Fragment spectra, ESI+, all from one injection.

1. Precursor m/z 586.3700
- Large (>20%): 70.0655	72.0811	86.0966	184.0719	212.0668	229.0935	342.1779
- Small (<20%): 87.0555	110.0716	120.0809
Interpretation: Small ions: 120.0809 C8H10N+, 87.0555 C3H7N2O+, 86.0966 C5H12N+, 72.0811 C4H10N+, 70.0655 C4H8N+. Possible markers: 70.0655 (proline immonium). Candidate ion formulas, none certain: C29H52N3O9+ 0.09. Retention 2.7 min.

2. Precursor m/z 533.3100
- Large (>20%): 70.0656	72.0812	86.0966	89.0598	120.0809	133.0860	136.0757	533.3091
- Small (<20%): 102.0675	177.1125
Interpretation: Small ions: 120.0809 C8H10N+, 89.0598 C4H9O2+, 86.0966 C5H12N+, 72.0812 C4H10N+, 70.0656 C4H8N+. Possible markers: 120.0809 (phenylalanine immonium), 89.0598 (polyethylene glycol unit), 86.0966 (leucine or isoleucine immonium). Retention 3.0 min.

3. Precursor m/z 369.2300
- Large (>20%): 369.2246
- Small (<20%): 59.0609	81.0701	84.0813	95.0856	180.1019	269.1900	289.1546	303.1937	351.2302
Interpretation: Small ions: 95.0856 C7H11+, 84.0813 C5H10N+, 81.0701 C6H9+, 59.0609 C2H7N2+. Possible markers: 84.0813 (lysine or pipecolate immonium). Retention 3.1 min.

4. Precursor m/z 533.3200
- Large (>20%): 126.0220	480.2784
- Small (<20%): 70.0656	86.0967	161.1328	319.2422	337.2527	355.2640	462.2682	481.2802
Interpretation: Small ions: 161.1328 C12H17+, 86.0967 C5H12N+, 70.0656 C4H8N+. Possible markers: 86.0967 (leucine or isoleucine immonium). Retention 3.2 min.

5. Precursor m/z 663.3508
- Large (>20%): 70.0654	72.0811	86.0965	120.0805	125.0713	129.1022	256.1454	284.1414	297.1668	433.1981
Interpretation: Ion formula probably C35H47N6O7+. Confidence 0.53. Retention 3.2 min.
Peak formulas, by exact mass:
256.1454 C15H18N3O+
129.1022 C6H13N2O+
125.0713 C6H9N2O+
120.0805 C8H10N+
86.0965 C5H12N+
72.0811 C4H10N+
70.0654 C4H8N+

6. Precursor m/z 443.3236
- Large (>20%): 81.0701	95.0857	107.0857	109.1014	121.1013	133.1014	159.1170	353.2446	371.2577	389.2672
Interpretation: Small ions: 159.1170 C12H15+, 133.1014 C10H13+, 121.1013 C9H13+, 109.1014 C8H13+, 107.0857 C8H11+, 95.0857 C7H11+, 81.0701 C6H9+. Candidate ion formulas, none certain: C22H43N4O5+ 0.33. Retention 3.4 min.

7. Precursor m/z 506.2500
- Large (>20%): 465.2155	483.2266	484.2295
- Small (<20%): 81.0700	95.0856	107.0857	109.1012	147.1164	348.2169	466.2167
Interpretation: Small ions: 147.1164 C11H15+, 109.1012 C8H13+, 107.0857 C8H11+, 95.0856 C7H11+, 81.0700 C6H9+. Retention 3.5 min.

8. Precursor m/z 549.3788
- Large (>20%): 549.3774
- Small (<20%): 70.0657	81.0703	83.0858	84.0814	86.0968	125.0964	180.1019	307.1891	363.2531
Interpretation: Small ions: 86.0968 C5H12N+, 84.0814 C5H10N+, 83.0858 C6H11+, 81.0703 C6H9+, 70.0657 C4H8N+. Possible markers: 86.0968 (leucine or isoleucine immonium), 84.0814 (lysine or pipecolate immonium), 70.0657 (proline immonium). Retention 3.6 min.

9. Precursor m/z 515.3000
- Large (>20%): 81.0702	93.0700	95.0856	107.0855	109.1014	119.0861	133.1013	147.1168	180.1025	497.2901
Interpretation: Neutral losses: H2O to 497.2901. Small ions: 147.1168 C11H15+, 133.1013 C10H13+, 119.0861 C9H11+, 109.1014 C8H13+, 107.0855 C8H11+, 95.0856 C7H11+, 93.0700 C7H9+, 81.0702 C6H9+. Retention 3.7 min.

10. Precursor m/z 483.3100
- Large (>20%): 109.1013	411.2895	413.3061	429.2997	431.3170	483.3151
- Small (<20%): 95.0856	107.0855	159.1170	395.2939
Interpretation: Candidate ion formulas, none certain: C30H43O5+ 0.63. If C30H43O5+: fragments: 429.2997 C27H41O4+, 413.3061 C27H41O3+, 411.2895 C27H39O3+, 395.2939 C27H39O2+, 159.1170 C12H15+, 109.1013 C8H13+, 107.0855 C8H11+, 95.0856 C7H11+. Retention 3.7 min.

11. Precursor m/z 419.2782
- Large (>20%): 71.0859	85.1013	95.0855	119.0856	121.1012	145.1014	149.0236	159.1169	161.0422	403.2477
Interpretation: Ion formula probably C25H39O5+. Confidence 0.87. Retention 3.7 min.
Peak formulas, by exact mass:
403.2477 C24H35O5+ (loss of CH4)
159.1169 C12H15+
149.0236 C8H5O3+
145.1014 C11H13+
121.1012 C9H13+
119.0856 C9H11+
95.0855 C7H11+
85.1013 C6H13+
71.0859 C5H11+

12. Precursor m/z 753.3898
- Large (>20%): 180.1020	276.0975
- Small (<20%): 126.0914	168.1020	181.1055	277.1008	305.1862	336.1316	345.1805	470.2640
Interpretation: Unassigned. Retention 3.8 min.

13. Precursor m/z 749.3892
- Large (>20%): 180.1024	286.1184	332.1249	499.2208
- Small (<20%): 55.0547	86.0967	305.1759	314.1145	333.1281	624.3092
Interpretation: Small ions: 86.0967 C5H12N+, 55.0547 C4H7+. Retention 3.9 min.

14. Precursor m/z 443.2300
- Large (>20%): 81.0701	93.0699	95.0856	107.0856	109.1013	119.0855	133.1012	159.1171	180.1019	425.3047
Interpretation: Small ions: 159.1171 C12H15+, 133.1012 C10H13+, 119.0855 C9H11+, 109.1013 C8H13+, 107.0856 C8H11+, 95.0856 C7H11+, 93.0699 C7H9+, 81.0701 C6H9+. Retention 3.9 min.

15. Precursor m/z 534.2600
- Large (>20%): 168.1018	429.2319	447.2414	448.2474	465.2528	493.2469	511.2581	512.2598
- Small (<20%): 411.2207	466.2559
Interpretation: No confident match or formula. Retention 3.9 min.

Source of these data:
Sample origin: Rattus norvegicus
Mass spectrometer: Q Exactive
Study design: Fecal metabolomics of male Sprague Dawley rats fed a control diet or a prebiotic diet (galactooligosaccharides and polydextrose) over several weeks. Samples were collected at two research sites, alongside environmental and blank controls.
Material: feces
Dataset: ONR RatStudy
